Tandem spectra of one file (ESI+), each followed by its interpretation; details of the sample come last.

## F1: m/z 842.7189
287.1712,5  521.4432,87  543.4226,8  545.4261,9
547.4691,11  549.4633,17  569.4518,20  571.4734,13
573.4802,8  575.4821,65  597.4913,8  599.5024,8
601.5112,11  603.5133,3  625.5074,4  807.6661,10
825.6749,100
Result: Ion formula C53H96NO6+; adduct and structure open. Some main peaks are unassigned, so the spectrum may be mixed. Observed at 26.4 min.

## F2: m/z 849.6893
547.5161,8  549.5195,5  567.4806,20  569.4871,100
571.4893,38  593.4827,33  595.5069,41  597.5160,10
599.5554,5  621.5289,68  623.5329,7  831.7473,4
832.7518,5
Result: Ion formula C53H94NaO6+; adduct and structure open. This scan alone may not settle the call. Observed at 26.6 min.

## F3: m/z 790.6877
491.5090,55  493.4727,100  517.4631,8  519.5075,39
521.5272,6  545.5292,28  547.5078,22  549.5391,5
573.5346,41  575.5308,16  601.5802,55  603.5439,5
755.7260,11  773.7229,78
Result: Ion formula C49H92NO6+; adduct and structure open. This scan alone may not settle the call. Observed at 25.9 min.

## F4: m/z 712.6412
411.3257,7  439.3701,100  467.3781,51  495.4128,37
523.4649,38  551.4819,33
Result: Ion formula C43H86NO6+; adduct and structure open. Some main peaks are unassigned, so the spectrum may be mixed. Observed at 25.8 min.

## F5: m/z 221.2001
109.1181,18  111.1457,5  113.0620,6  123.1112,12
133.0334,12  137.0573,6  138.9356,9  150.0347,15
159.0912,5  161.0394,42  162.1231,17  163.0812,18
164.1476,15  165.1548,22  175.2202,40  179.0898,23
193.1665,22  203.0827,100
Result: Not annotated. Observed at 25.3 min.

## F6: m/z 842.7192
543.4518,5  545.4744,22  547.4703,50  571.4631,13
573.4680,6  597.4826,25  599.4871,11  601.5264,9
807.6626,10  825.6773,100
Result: Ion formula C53H96NO6+; adduct and structure open. Observed at 26.2 min.

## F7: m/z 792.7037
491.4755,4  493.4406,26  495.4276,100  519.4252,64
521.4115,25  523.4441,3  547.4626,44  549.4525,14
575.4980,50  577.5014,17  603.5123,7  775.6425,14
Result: Ion formula C49H94NO6+; adduct and structure open. This scan alone may not settle the call. Observed at 26.5 min.

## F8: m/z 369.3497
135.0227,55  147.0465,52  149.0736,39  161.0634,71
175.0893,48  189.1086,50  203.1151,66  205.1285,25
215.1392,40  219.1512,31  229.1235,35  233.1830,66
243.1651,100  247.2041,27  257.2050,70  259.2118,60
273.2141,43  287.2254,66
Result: Ion formula C27H45+; adduct and structure open. This scan alone may not settle the call. Some main peaks are unassigned, so the spectrum may be mixed. Observed at 25.6 min.

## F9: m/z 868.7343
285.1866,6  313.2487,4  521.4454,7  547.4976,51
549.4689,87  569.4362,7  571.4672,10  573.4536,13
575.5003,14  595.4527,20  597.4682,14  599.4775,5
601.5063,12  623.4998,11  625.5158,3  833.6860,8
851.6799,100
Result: Tentative composition C55H98NO6+. Observed at 26.5 min.

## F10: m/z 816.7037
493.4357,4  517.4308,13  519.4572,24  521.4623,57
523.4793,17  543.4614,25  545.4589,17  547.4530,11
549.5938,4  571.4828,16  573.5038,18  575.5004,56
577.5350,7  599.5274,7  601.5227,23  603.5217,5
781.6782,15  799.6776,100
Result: Tentative composition C51H94NO6+. Observed at 26.2 min.

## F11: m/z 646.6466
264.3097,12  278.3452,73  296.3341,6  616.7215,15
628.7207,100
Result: Ion formula C43H84NO2+; adduct and structure open. This scan alone may not settle the call. Some main peaks are unassigned, so the spectrum may be mixed. Observed at 25.4 min.

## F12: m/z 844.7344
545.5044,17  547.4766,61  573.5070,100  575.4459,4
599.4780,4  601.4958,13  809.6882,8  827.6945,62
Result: Tentative composition C53H98NO6+. Observed at 26.5 min.

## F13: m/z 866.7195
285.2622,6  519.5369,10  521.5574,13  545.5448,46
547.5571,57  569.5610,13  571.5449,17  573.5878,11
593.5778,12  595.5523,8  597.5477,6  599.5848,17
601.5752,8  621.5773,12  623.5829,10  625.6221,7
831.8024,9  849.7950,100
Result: Ion formula C55H96NO6+; adduct and structure open. This scan alone may not settle the call. Observed at 26.1 min.

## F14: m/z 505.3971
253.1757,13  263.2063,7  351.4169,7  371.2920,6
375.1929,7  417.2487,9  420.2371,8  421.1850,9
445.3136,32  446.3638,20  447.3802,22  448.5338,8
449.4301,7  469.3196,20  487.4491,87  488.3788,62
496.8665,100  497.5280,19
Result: Tentative composition C30H53N2O4+. This scan alone may not settle the call. Observed at 25.5 min.

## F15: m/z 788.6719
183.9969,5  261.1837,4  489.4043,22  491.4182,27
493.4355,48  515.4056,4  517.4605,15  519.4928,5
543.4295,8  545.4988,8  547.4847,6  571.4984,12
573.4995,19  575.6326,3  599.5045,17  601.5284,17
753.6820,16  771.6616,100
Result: Tentative composition C49H90NO6+. Observed at 25.5 min.

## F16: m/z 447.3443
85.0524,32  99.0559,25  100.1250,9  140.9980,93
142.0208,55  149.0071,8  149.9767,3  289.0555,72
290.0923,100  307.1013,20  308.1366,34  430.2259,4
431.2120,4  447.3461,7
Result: Tentative composition C28H47O4+. This scan alone may not settle the call. Some main peaks are unassigned, so the spectrum may be mixed. Observed at 26.0 min.

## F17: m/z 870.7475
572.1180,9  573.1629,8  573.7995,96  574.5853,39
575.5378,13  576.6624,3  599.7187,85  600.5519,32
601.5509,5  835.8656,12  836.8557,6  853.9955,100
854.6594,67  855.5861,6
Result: Ion formula C55H100NO6+; adduct and structure open. This scan alone may not settle the call. Some main peaks are unassigned, so the spectrum may be mixed. Observed at 26.6 min.

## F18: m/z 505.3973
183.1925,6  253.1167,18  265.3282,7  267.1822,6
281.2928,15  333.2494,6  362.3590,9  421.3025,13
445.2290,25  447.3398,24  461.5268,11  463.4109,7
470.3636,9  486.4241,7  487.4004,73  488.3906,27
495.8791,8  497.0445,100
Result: Tentative composition C30H53N2O4+. This scan alone may not settle the call. Observed at 25.7 min.

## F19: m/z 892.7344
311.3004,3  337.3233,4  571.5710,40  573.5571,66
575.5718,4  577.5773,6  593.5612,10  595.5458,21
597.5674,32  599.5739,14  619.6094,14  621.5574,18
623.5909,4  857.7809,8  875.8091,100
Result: Ion formula C57H98NO6+; adduct and structure open. This scan alone may not settle the call. Observed at 26.0 min.

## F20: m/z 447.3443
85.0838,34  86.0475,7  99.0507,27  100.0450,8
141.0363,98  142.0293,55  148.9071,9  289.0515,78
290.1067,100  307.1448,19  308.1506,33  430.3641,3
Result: Tentative composition C28H47O4+. This scan alone may not settle the call. Some main peaks are unassigned, so the spectrum may be mixed. Observed at 25.6 min.

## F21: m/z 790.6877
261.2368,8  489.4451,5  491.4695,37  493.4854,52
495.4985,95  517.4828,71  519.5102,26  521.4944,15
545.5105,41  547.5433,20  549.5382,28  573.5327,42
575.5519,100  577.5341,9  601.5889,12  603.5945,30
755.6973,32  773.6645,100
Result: Tentative composition C49H92NO6+. (p = 0.61). Observed at 26.1 min.
Assigned peaks: 517.4828 C34H63NO2+•; 519.5102 C35H67O2+; 545.5105 C33H69O5+; 547.5433 C37H71O2+; 601.5889 C41H77O2+ loss of C8H15NO4; 773.6645 C49H89O6+ loss of NH3

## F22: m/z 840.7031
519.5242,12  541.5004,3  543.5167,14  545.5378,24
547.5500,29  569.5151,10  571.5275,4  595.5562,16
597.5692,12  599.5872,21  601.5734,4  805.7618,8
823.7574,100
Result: Tentative composition C53H94NO6+. Observed at 25.7 min.

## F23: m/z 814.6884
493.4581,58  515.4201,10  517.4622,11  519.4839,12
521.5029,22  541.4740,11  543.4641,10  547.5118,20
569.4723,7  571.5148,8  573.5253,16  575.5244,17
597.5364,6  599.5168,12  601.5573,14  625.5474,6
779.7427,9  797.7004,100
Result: Tentative composition C51H92NO6+. Observed at 25.8 min.

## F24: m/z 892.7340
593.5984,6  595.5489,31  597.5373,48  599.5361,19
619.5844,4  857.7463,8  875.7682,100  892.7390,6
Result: Tentative composition C57H98NO6+. Some main peaks are unassigned, so the spectrum may be mixed. Observed at 25.9 min.

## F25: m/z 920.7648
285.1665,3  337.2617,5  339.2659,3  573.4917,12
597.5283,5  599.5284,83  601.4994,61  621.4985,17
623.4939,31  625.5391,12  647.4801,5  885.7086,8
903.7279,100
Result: Tentative composition C59H102NO6+. This scan alone may not settle the call. Observed at 26.6 min.

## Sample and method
Mass spectrometer: LTQ Velos ETD
Method: LC-MS/MS lipidomics positive mode
Run type: pooled QC
Data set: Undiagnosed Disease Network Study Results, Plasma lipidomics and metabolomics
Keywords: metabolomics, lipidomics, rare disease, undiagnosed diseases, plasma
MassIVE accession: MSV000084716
